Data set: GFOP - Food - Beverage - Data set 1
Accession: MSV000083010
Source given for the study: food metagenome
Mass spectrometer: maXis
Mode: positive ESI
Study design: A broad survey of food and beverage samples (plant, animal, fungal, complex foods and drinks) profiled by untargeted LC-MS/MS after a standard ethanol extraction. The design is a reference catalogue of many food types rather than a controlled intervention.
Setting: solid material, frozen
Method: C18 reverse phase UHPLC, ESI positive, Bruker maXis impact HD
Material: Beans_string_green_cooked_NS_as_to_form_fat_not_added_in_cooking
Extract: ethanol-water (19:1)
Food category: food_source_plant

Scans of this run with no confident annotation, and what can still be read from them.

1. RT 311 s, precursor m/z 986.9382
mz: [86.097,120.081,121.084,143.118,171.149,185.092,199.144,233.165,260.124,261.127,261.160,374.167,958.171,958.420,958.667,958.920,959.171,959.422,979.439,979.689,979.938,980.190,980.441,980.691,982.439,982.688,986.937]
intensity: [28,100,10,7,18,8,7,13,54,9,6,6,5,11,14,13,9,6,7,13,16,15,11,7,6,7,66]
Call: Fragments with one fitting formula: 171.149 C9H19N2O+, 120.081 C8H10N+, 86.097 C5H12N+. Formula: undetermined. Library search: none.

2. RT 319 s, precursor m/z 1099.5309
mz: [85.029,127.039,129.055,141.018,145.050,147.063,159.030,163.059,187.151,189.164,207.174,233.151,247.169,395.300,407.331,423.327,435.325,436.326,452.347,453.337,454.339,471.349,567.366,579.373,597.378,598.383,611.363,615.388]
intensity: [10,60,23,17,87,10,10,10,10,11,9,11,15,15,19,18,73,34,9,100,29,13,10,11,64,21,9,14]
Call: Ion formula probably C54H83O23+. (p = 0.76)

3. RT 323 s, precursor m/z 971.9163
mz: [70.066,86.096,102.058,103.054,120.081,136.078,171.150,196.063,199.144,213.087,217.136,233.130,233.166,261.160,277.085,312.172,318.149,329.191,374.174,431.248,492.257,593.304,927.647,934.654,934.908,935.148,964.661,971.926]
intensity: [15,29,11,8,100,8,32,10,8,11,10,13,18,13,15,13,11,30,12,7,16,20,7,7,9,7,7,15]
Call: Fragments with one fitting formula: 120.081 C8H10N+, 103.054 C8H7+, 86.096 C5H12N+. Formula: undetermined. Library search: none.
